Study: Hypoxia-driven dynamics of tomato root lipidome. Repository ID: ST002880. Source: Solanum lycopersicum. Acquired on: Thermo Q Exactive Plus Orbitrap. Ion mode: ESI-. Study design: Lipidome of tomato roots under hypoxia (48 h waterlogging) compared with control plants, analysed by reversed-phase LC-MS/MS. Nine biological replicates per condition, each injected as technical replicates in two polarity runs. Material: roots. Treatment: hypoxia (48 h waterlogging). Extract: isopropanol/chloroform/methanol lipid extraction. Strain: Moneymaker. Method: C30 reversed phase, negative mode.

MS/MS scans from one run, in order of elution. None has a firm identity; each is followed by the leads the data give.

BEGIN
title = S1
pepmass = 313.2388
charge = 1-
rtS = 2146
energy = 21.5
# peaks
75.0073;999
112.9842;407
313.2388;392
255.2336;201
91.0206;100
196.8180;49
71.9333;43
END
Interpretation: Ion C18H33O4-, likely [M-H]- of C18H34O4; structure open.

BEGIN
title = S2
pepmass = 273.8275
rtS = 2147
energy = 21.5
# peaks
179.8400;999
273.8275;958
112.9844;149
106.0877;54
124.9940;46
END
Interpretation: Reads as inorganic or metal-containing ion.

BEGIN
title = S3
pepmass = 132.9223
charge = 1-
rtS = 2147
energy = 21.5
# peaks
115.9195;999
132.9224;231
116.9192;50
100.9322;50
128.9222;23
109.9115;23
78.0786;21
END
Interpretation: Reads as inorganic or metal-containing ion. This scan alone may not settle the call.

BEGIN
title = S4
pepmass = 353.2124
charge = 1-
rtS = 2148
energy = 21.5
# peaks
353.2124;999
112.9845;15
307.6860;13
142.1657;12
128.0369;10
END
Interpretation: Tentative composition C23H29O3-. This scan alone may not settle the call.

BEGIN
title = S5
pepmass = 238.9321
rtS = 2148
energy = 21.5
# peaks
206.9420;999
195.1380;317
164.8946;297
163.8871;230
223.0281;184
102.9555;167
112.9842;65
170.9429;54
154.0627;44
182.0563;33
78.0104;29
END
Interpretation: Reads as inorganic or metal-containing ion.

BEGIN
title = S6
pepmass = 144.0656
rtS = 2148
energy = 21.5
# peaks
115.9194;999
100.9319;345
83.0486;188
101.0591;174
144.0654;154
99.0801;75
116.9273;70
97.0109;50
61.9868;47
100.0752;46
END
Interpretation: Reads as inorganic or metal-containing ion.

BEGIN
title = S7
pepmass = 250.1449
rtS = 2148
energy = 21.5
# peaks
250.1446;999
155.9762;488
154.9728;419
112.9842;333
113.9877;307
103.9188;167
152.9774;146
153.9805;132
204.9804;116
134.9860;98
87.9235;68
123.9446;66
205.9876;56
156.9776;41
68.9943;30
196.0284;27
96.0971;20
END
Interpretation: Reads as inorganic or metal-containing ion. The spectrum may be mixed.

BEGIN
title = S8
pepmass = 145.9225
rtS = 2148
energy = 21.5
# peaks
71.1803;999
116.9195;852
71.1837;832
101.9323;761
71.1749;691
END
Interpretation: Reads as inorganic or metal-containing ion. This scan alone may not settle the call.

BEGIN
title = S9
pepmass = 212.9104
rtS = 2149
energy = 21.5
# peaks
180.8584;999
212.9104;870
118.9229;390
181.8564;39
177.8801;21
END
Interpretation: Reads as inorganic or metal-containing ion. The spectrum may be mixed.

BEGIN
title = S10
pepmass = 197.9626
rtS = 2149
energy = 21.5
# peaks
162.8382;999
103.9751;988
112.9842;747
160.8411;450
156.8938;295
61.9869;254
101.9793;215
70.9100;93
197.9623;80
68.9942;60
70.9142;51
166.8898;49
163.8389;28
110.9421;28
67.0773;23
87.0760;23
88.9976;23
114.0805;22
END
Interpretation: Reads as inorganic or metal-containing ion. This scan alone may not settle the call. The spectrum may be mixed.

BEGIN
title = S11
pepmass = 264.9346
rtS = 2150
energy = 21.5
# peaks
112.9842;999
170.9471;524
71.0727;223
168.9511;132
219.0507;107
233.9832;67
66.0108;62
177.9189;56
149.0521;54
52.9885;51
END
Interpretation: Reads as inorganic or metal-containing ion.

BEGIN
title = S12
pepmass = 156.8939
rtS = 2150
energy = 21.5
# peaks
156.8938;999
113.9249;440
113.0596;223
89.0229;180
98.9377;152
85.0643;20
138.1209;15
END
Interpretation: Reads as inorganic or metal-containing ion. The spectrum may be mixed.

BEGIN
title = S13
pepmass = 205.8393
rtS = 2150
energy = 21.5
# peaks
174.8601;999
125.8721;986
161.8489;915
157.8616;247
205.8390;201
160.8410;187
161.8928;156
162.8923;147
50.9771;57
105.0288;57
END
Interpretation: Reads as inorganic or metal-containing ion.

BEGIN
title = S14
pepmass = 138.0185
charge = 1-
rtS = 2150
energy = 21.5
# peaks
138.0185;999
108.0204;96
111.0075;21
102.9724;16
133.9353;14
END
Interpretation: Reads as inorganic or metal-containing ion. This scan alone may not settle the call.

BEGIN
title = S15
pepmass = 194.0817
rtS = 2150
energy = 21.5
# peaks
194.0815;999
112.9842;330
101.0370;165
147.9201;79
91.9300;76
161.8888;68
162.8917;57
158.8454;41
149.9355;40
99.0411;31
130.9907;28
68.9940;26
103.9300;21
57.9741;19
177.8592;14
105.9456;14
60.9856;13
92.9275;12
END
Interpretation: Reads as inorganic or metal-containing ion. This scan alone may not settle the call.

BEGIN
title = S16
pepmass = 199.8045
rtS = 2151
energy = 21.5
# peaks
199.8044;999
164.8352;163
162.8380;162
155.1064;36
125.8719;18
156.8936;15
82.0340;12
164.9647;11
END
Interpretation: Reads as inorganic or metal-containing ion. This scan alone may not settle the call.

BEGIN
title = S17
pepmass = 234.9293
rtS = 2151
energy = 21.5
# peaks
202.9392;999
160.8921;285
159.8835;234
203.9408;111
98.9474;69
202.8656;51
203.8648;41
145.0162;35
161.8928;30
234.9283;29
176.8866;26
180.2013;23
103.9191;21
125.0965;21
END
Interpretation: Reads as inorganic or metal-containing ion.

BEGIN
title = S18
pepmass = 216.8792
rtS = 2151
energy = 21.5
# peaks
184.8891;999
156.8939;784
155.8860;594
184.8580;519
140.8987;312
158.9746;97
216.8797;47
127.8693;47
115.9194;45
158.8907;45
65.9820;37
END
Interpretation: Reads as inorganic or metal-containing ion.

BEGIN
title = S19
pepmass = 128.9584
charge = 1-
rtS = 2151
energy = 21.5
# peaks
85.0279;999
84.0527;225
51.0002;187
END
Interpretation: Reads as inorganic or metal-containing ion. This scan alone may not settle the call. The spectrum may be mixed.

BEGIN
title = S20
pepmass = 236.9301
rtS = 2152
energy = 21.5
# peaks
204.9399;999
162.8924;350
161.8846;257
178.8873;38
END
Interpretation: Reads as inorganic or metal-containing ion.

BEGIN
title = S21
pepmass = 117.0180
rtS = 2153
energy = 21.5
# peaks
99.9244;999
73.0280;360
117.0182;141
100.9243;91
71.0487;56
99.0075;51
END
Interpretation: Reads as inorganic or metal-containing ion. The spectrum may be mixed.

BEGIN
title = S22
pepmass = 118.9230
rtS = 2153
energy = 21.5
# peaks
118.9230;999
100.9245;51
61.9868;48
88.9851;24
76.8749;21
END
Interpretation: Reads as inorganic or metal-containing ion. The spectrum may be mixed.

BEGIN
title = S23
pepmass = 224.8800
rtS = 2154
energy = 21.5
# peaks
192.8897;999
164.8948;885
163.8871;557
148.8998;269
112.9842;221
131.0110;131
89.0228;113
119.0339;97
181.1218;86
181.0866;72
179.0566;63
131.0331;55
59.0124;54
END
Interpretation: Reads as inorganic or metal-containing ion. The spectrum may be mixed.

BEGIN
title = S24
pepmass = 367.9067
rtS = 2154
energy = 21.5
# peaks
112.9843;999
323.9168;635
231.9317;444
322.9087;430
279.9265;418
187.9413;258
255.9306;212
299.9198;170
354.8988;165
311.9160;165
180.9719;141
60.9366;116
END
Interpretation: Reads as inorganic or metal-containing ion.

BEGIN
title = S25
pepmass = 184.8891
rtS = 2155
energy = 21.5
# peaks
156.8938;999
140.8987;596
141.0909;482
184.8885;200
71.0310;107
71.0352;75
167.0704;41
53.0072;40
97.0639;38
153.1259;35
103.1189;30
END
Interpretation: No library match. No confident formula. Precursor loses CO to 156.8938, CO2 to 140.8987. The spectrum may be mixed.
